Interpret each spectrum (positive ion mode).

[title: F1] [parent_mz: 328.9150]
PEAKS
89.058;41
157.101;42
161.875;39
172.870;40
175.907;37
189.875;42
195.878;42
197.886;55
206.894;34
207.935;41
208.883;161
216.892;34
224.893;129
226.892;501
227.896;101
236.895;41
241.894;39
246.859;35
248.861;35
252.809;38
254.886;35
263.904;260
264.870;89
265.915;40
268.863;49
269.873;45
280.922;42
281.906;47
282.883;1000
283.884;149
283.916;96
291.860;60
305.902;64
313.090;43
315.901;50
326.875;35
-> Likely inorganic or metal-containing ion. A better scan would help confirm this. Confidence 0.76. Observed at 10.7 min.

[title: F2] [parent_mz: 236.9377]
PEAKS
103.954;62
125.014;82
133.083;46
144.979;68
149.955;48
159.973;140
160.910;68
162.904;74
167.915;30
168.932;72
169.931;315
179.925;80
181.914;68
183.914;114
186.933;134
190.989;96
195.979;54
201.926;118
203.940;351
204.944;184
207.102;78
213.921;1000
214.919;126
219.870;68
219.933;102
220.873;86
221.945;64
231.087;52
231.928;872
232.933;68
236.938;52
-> Likely inorganic or metal-containing ion. Confidence 0.80. Observed at 10.7 min.

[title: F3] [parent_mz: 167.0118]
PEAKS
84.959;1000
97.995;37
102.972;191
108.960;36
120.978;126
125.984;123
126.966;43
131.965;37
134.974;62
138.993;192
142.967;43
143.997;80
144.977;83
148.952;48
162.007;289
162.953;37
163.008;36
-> Likely inorganic or metal-containing ion. Confidence 0.80. Observed at 10.8 min.

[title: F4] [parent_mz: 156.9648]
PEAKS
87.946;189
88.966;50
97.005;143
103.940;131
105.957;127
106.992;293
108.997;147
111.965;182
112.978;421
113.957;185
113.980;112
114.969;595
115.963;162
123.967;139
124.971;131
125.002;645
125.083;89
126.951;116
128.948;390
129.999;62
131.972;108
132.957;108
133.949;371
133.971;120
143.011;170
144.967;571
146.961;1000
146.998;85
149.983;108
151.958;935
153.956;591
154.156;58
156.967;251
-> Likely inorganic or metal-containing ion. Confidence 0.80. Observed at 10.8 min.

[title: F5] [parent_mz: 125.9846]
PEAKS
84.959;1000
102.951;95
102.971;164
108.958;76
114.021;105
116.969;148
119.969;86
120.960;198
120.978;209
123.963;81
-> Reads as calcium adduct ion (CaC3H4NO2+). Confidence 0.89. Observed at 10.8 min.

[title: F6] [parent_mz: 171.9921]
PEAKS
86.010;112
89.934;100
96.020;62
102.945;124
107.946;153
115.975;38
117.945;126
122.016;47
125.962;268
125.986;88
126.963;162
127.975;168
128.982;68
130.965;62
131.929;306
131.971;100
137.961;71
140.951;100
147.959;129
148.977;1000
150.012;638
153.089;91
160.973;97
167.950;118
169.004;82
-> Likely inorganic or metal-containing ion. A better scan would help confirm this. Confidence 0.75. Observed at 10.8 min.

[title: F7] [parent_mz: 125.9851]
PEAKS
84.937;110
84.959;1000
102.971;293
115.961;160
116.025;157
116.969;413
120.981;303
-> Likely inorganic or metal-containing ion. Confidence 0.80. Observed at 10.8 min.

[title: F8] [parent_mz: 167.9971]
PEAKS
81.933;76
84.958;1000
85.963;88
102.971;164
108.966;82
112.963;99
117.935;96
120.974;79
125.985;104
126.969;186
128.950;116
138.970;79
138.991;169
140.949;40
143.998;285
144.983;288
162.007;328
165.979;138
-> Likely inorganic or metal-containing ion. Confidence 0.80. Observed at 10.8 min.

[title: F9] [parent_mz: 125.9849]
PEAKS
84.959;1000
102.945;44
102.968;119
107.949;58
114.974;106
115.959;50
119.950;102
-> Reads as calcium adduct ion (CaC3H4NO2+). Confidence 0.89. Observed at 10.8 min.

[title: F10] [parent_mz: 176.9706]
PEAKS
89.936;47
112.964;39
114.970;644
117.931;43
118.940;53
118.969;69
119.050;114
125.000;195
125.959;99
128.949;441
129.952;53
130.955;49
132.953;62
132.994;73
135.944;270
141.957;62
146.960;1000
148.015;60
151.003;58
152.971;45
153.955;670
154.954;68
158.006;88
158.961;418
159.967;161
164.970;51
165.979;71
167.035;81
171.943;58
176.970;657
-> Likely inorganic or metal-containing ion. Confidence 0.80. Observed at 10.9 min.

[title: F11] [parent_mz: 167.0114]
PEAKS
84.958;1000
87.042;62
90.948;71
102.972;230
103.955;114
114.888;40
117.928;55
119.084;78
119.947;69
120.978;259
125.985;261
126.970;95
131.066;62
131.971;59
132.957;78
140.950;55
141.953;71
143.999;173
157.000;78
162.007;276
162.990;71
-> Likely inorganic or metal-containing ion. Confidence 0.80. Observed at 10.9 min.

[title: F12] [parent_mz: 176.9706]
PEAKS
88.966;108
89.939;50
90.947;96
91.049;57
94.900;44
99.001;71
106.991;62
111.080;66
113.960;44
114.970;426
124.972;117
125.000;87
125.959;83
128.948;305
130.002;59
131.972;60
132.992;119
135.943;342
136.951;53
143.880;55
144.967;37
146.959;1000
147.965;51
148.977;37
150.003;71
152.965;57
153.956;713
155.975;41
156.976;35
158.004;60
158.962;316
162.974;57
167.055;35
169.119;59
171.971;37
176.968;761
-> Likely inorganic or metal-containing ion. Confidence 0.80. Observed at 10.9 min.

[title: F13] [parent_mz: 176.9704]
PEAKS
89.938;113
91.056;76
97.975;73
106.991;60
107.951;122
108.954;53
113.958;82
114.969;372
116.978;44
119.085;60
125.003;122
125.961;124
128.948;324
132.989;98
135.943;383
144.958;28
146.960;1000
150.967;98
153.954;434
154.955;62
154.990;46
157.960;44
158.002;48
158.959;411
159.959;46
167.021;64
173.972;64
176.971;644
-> Likely inorganic or metal-containing ion. Confidence 0.80. Observed at 10.9 min.

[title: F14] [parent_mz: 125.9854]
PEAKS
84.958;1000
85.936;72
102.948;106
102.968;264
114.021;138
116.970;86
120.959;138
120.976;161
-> Reads as calcium adduct ion (CaC3H4NO2+). Confidence 0.89. Observed at 10.9 min.

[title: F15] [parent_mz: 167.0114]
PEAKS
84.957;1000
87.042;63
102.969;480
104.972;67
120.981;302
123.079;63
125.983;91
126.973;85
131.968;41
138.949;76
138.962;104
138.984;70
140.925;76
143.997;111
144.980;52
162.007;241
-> Likely inorganic or metal-containing ion. Confidence 0.80. Observed at 10.9 min.

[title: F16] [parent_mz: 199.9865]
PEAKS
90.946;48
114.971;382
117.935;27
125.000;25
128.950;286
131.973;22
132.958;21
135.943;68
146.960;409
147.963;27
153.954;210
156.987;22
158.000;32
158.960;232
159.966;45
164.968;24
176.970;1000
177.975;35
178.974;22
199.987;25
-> Likely inorganic or metal-containing ion. Confidence 0.80. Observed at 10.9 min.

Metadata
Mass spectrometer: maXis
Run type: blank
Method: RP C18 LC-MS/MS positive, maXis qTOF
Study: AMG 500 antibiotics 09222016
Keywords: Fecal, American Gut, antibiotic
